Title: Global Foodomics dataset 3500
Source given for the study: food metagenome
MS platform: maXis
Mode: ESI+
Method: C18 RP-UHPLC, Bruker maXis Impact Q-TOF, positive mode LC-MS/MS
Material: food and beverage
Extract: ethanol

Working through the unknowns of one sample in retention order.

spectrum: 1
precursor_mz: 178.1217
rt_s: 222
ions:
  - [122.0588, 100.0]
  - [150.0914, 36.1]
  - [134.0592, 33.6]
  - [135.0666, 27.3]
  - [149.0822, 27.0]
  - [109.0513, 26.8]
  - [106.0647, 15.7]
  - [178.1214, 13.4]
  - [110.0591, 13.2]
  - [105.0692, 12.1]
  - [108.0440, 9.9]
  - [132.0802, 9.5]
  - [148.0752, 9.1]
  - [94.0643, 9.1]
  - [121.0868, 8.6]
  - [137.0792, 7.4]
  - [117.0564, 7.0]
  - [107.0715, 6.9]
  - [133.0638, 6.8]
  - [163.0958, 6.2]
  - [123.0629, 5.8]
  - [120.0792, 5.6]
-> C11H16NO+; most likely C11H15NO as [M+H]+. No structure assigned.
Peaks:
  m/z 178.1214 C11H16NO+ precursor
  m/z 150.0914 C9H12NO+ (C2H4 lost)
  m/z 148.0752 C9H10NO+ (C2H6 lost)
  m/z 134.0592 C8H8NO+ (C3H8 lost)
  m/z 133.0638 C9H9O+ (C2H7N lost)
  m/z 132.0802 C9H10N+ (C2H6O lost)
  m/z 122.0588 C7H8NO+ (C4H8 lost)
  m/z 120.0792 C8H10N+ (C3H6O lost)
  m/z 110.0591 C6H8NO+ (C5H8 lost)
  m/z 108.0440 C6H6NO+ (C5H10 lost)
  m/z 106.0647 C7H8N+ (C4H8O lost)
  m/z 105.0692 C8H9+ (C3H7NO lost)
  m/z 94.0643 C6H8N+ (C5H8O lost)

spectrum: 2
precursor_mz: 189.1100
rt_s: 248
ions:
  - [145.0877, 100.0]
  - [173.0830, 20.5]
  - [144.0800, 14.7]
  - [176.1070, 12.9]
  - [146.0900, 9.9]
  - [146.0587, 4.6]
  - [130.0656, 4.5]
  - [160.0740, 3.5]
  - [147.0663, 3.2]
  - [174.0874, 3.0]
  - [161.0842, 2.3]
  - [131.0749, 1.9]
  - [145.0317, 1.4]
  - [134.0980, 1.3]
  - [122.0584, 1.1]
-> C12H14NO+; most likely C12H13NO as [M+H]+. No structure assigned. The selected precursor is its M+1 isotope peak.

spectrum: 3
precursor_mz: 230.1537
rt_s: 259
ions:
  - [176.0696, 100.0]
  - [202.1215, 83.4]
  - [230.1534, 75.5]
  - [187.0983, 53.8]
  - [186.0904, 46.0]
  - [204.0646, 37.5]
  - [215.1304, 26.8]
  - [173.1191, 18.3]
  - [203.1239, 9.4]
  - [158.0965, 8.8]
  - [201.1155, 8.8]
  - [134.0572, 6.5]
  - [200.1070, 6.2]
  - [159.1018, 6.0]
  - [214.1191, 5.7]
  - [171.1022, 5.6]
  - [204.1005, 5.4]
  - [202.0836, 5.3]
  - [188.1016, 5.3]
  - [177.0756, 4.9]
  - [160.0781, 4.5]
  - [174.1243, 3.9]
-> Ion formula C15H20NO+; adduct and structure open.
Peaks:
  m/z 230.1534 C15H20NO+ precursor
  m/z 200.1070 C13H14NO+ (C2H6 lost)
  m/z 186.0904 C12H12NO+ (C3H8 lost)
  m/z 158.0965 C11H12N+ (C4H8O lost)

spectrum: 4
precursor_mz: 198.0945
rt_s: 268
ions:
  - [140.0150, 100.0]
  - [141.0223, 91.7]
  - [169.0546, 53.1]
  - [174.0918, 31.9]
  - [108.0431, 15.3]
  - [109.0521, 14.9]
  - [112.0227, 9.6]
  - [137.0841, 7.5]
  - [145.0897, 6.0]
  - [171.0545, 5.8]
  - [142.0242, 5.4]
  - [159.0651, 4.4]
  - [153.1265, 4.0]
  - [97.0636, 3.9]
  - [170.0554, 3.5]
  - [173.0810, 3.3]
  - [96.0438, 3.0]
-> C10H16NOS+; most likely C10H15NOS as [M+H]+. No structure assigned.
Chance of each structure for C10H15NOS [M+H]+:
  4-ethoxy-2-ethylsulfanylaniline, CCOc1ccc(N)c(SCC)c1, p=18%
  2-ethoxy-4-ethylsulfanylaniline, CCOc1cc(SCC)ccc1N, p=8%
  something else, p=74%
Peaks:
  m/z 140.0150 C6H6NOS+ (C4H10 lost)
  m/z 108.0431 C6H6NO+ (C4H10S lost)

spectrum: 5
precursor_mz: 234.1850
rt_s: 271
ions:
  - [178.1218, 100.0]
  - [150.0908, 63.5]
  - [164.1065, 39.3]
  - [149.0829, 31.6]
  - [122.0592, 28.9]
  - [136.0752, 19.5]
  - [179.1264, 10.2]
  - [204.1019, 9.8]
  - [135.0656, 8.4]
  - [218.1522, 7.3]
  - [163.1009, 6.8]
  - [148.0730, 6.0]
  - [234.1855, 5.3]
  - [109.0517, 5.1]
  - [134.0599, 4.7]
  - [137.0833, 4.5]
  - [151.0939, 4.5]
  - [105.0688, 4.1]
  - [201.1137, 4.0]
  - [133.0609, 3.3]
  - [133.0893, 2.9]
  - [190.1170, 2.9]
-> C15H24NO+; most likely C15H23NO as [M+H]+. No structure assigned.
Peaks:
  m/z 234.1855 C15H24NO+ precursor
  m/z 218.1522 C14H20NO+ (CH4 lost)
  m/z 178.1218 C11H16NO+ (C4H8 lost)
  m/z 164.1065 C10H14NO+ (C5H10 lost)
  m/z 150.0908 C9H12NO+ (C6H12 lost)
  m/z 136.0752 C8H10NO+ (C7H14 lost)
  m/z 134.0599 C8H8NO+ (C7H16 lost)
  m/z 122.0592 C7H8NO+ (C8H16 lost)
  m/z 105.0688 C8H9+ (C7H15NO lost)

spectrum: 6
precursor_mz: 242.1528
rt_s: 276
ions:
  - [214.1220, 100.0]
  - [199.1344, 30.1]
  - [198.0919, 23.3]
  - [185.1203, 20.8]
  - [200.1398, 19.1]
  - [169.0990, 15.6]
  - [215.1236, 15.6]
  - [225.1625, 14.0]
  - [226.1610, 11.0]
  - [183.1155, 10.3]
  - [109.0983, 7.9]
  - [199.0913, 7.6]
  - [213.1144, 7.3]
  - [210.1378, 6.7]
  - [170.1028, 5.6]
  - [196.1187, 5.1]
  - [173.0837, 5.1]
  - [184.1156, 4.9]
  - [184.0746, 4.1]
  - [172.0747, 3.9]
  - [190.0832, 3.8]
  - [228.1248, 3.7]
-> Ion formula probably C16H20NO+.
Peaks:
  m/z 214.1220 C14H16NO+ (C2H4 lost)
  m/z 198.0919 C13H12NO+ (C3H8 lost)
  m/z 184.0746 C12H10NO+ (C4H10 lost)
  m/z 183.1155 C14H15+ (C2H5NO lost)
  m/z 169.0990 C13H13+ (C3H7NO lost)

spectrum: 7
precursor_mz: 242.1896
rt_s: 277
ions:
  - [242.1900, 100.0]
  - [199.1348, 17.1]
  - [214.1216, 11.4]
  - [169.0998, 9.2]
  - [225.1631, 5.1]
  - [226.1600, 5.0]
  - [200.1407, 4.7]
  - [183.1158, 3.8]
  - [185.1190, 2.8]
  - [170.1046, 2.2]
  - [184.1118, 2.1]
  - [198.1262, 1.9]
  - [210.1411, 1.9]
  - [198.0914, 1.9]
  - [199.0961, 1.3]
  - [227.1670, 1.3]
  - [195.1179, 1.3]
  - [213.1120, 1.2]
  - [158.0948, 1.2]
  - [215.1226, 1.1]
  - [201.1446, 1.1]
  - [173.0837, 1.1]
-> Ion formula probably C17H24N+.
Peaks:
  m/z 242.1900 C17H24N+ precursor
  m/z 226.1600 C16H20N+ (CH4 lost)
  m/z 225.1631 C17H21+ (NH3 lost)
  m/z 198.1262 C14H16N+ (C3H8 lost)
  m/z 184.1118 C13H14N+ (C4H10 lost)
  m/z 183.1158 C14H15+ (C3H9N lost)
  m/z 169.0998 C13H13+ (C4H11N lost)
  m/z 158.0948 C11H12N+ (C6H12 lost)

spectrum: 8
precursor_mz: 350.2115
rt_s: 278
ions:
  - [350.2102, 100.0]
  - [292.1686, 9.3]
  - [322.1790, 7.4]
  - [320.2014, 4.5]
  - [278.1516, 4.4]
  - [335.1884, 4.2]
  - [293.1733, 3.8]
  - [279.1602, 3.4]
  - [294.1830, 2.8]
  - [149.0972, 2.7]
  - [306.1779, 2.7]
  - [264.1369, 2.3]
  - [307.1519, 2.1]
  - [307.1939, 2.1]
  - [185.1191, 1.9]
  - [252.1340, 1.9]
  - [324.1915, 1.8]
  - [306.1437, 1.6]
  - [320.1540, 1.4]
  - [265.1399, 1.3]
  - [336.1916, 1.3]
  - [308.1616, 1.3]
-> Ion formula probably C23H28NO2+.
Chance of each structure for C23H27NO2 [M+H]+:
  CCOc1cc(C)c(-c2cc3ccc(CC)cn3c2C=O)cc1C(C)C, p=34%
  something else, p=66%
Peaks:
  m/z 350.2102 C23H28NO2+ precursor
  m/z 324.1915 C21H26NO2+ (C2H2 lost)
  m/z 322.1790 C21H24NO2+ (C2H4 lost)
  m/z 320.2014 C22H26NO+ (CH2O lost)
  m/z 308.1616 C20H22NO2+ (C3H6 lost)
  m/z 294.1830 C20H24NO+ (C3H4O lost)
  m/z 292.1686 C20H22NO+ (C3H6O lost)
  m/z 278.1516 C19H20NO+ (C4H8O lost)
  m/z 264.1369 C18H18NO+ (C5H10O lost)

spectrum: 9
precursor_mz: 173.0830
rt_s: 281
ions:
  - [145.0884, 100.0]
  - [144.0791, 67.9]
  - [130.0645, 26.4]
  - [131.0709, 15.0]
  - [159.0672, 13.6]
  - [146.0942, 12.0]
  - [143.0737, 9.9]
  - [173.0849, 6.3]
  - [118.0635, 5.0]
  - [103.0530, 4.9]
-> Precursor loses CO to 145.0884, C2H2O to 131.0709. Small ions: 130.0645 C9H8N+. Possible markers: 130.0645 (indole methylene). Formula: undetermined. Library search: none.

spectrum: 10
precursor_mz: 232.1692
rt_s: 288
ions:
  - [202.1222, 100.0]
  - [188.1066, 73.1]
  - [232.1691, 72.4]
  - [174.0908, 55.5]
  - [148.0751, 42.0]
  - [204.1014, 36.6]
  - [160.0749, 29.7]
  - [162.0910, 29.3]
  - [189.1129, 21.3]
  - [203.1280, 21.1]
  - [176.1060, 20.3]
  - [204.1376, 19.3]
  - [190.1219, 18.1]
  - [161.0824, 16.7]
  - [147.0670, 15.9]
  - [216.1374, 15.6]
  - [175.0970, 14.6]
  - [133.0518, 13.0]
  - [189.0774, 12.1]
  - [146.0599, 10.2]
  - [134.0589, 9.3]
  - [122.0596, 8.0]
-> C15H22NO+; most likely C15H21NO as [M+H]+. No structure assigned.
Peaks:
  m/z 232.1691 C15H22NO+ precursor
  m/z 216.1374 C14H18NO+ (CH4 lost)
  m/z 204.1376 C13H18NO+ (C2H4 lost)
  m/z 190.1219 C12H16NO+ (C3H6 lost)
  m/z 188.1066 C12H14NO+ (C3H8 lost)
  m/z 176.1060 C11H14NO+ (C4H8 lost)
  m/z 174.0908 C11H12NO+ (C4H10 lost)
  m/z 162.0910 C10H12NO+ (C5H10 lost)
  m/z 160.0749 C10H10NO+ (C5H12 lost)
  m/z 148.0751 C9H10NO+ (C6H12 lost)
  m/z 146.0599 C9H8NO+ (C6H14 lost)
  m/z 134.0589 C8H8NO+ (C7H14 lost)
  m/z 122.0596 C7H8NO+ (C8H14 lost)

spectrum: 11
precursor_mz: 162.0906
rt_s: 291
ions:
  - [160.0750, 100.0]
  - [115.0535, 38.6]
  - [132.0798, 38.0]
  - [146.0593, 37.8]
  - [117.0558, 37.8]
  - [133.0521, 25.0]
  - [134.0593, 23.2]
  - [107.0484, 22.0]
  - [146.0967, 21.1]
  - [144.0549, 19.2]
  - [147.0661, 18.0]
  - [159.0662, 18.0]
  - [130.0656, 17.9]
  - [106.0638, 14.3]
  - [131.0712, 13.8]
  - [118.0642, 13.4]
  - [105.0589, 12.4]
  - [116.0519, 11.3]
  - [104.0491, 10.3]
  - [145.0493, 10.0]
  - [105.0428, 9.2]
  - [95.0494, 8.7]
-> Ion formula C10H12NO+; adduct and structure open.
Peaks:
  m/z 146.0593 C9H8NO+ (CH4 lost)
  m/z 134.0593 C8H8NO+ (C2H4 lost)
  m/z 132.0798 C9H10N+ (CH2O lost)
  m/z 130.0656 C9H8N+ (CH4O lost)
  m/z 118.0642 C8H8N+ (C2H4O lost)
  m/z 115.0535 C9H7+ (CH5NO lost)
  m/z 107.0484 C7H7O+ (C3H5N lost)
  m/z 106.0638 C7H8N+ (C3H4O lost)
  m/z 104.0491 C7H6N+ (C3H6O lost)
  m/z 95.0494 C6H7O+ (C4H5N lost)

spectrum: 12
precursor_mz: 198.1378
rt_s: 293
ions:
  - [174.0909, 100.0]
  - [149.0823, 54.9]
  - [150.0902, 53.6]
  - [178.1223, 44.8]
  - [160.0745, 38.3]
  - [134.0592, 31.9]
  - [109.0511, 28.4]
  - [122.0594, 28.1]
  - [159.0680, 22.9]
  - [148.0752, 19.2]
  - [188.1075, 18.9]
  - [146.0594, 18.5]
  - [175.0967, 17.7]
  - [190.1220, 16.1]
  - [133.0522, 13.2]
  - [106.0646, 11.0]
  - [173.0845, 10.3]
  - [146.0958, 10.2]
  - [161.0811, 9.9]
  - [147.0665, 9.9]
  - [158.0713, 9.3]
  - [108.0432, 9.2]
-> Formula: undetermined. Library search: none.

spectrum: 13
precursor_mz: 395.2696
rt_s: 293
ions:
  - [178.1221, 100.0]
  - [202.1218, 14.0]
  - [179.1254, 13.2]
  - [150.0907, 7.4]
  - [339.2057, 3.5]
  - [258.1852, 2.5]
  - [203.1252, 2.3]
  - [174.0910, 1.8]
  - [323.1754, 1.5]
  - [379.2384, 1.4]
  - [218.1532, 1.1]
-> C25H35N2O2+; most likely C25H34N2O2 as [M+H]+. No structure assigned.
Peaks:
  m/z 178.1221 C11H16NO+
  m/z 150.0907 C9H12NO+

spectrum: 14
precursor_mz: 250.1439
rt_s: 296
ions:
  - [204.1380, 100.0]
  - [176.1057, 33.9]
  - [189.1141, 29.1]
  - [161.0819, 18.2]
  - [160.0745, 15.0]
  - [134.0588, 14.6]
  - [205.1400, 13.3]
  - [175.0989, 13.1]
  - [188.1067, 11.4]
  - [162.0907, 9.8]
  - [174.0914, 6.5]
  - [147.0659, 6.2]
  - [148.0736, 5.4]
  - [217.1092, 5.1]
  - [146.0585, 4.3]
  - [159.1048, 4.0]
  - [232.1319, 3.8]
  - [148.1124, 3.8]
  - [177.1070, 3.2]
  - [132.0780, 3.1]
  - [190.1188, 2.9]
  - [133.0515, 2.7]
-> Ion formula probably C14H20NO3+. The call may need more than this one scan.
Peaks:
  m/z 204.1380 C13H18NO+ (CH2O2 lost)
  m/z 188.1067 C12H14NO+ (C2H6O2 lost)
  m/z 176.1057 C11H14NO+ (C3H6O2 lost)
  m/z 174.0914 C11H12NO+ (C3H8O2 lost)
  m/z 162.0907 C10H12NO+ (C4H8O2 lost)
  m/z 160.0745 C10H10NO+ (C4H10O2 lost)
  m/z 148.0736 C9H10NO+ (C5H10O2 lost)
  m/z 146.0585 C9H8NO+ (C5H12O2 lost)
  m/z 134.0588 C8H8NO+ (C6H12O2 lost)

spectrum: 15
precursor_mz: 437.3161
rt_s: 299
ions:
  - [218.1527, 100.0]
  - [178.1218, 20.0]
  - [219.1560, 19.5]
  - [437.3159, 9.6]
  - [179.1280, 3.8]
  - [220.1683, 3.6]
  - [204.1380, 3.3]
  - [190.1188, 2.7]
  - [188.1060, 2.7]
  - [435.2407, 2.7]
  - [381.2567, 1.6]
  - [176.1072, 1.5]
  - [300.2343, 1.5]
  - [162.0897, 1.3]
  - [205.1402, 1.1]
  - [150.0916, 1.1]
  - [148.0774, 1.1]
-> Ion formula probably C28H41N2O2+.
Peaks:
  m/z 437.3159 C28H41N2O2+ precursor
  m/z 218.1527 C14H20NO+
  m/z 178.1218 C11H16NO+

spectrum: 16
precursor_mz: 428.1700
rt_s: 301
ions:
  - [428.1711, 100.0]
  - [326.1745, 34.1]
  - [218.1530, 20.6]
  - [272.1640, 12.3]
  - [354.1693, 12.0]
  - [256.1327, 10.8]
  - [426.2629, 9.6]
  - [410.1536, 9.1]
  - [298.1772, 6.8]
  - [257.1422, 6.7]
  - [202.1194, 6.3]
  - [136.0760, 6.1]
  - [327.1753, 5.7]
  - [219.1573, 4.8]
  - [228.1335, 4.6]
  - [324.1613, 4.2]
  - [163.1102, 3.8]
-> Precursor loses C2H2O3 to 354.1693. Small ions: 136.0760 C8H10NO+. Possible markers: 136.0760 (tyrosine immonium). Ranked ion formulas (unconfirmed): C18H31NNaO7S+ (score 0.13, explains 87%). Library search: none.

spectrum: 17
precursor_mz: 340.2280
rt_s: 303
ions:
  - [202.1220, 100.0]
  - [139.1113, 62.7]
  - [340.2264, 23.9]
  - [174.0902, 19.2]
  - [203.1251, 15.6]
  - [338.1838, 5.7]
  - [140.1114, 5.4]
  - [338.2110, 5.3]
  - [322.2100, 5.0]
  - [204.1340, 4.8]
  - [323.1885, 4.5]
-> Ranked ion formulas (unconfirmed): C22H30NO2+ (score 0.61, explains 67%). The first would be C22H29NO2 as [M+H]+. If C22H30NO2+: main product ions: 174.0902 C11H12NO+, 139.1113 C9H15O+. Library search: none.

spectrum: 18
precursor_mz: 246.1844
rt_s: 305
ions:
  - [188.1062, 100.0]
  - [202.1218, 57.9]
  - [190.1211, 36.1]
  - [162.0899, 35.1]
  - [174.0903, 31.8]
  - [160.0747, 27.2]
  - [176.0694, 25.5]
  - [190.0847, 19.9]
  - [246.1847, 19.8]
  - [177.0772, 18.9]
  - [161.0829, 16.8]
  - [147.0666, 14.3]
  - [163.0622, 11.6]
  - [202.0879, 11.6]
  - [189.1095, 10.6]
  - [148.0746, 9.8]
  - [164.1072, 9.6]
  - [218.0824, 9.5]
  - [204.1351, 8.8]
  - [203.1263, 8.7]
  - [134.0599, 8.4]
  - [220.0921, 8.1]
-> C16H24NO+; most likely C16H23NO as [M+H]+. No structure assigned.
Chance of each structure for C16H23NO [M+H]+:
  CC1(C)CCN2CCC(C)(C)c3c(O)ccc1c32, p=35%
  something else, p=65%
Peaks:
  m/z 246.1847 C16H24NO+ precursor
  m/z 190.1211 C12H16NO+ (C4H8 lost)
  m/z 188.1062 C12H14NO+ (C4H10 lost)
  m/z 174.0903 C11H12NO+ (C5H12 lost)
  m/z 164.1072 C10H14NO+ (C6H10 lost)
  m/z 162.0899 C10H12NO+ (C6H12 lost)
  m/z 160.0747 C10H10NO+ (C6H14 lost)
  m/z 148.0746 C9H10NO+ (C7H14 lost)
  m/z 134.0599 C8H8NO+ (C8H16 lost)

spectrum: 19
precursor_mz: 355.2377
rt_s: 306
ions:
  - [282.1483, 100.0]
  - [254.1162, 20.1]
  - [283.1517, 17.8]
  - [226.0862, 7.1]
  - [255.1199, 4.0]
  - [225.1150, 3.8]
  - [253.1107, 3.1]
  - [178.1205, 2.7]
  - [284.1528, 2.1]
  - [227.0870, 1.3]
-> Ion formula probably C22H31N2O2+.
Peaks:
  m/z 282.1483 C18H20NO2+ (C4H11N lost)
  m/z 254.1162 C16H16NO2+ (C6H15N lost)
  m/z 226.0862 C14H12NO2+ (C8H19N lost)

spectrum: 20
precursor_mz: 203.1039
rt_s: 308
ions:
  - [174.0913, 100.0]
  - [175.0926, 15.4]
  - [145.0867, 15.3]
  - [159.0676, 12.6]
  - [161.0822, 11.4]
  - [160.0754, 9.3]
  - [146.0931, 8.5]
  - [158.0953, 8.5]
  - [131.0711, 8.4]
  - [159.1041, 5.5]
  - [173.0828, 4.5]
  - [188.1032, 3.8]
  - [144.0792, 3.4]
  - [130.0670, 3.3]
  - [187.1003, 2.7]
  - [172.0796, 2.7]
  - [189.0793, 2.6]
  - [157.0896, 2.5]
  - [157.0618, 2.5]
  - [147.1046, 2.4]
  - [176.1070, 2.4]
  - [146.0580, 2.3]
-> Ion formula C11H16NaO2+; adduct and structure open. This ion alone may not settle the call. Much of the strong signal is not assigned to this ion.

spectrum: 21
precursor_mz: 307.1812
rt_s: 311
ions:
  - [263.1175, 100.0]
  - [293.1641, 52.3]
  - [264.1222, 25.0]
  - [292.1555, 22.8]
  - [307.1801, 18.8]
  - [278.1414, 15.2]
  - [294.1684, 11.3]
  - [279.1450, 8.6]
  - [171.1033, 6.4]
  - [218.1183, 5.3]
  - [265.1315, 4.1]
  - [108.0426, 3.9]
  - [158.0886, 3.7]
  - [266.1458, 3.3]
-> Ranked ion formulas (unconfirmed): C20H23N2O+ (score 0.69, explains 75%). The first would be C20H22N2O as [M+H]+. If C20H23N2O+: fragment formulas: 293.1641 C19H21N2O+, 265.1315 C17H17N2O+, 263.1175 C17H15N2O+. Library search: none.

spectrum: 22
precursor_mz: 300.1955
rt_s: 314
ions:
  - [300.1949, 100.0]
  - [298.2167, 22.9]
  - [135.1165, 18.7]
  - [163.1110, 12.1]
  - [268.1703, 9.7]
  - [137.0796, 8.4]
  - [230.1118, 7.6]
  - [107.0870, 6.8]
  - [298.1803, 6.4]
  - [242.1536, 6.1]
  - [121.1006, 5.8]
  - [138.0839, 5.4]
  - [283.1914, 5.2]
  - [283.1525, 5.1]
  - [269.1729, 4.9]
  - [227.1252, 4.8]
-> Precursor loses CH4O to 268.1703. Small ions: 135.1165 C10H15+, 121.1006 C9H13+. Formula: undetermined. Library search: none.
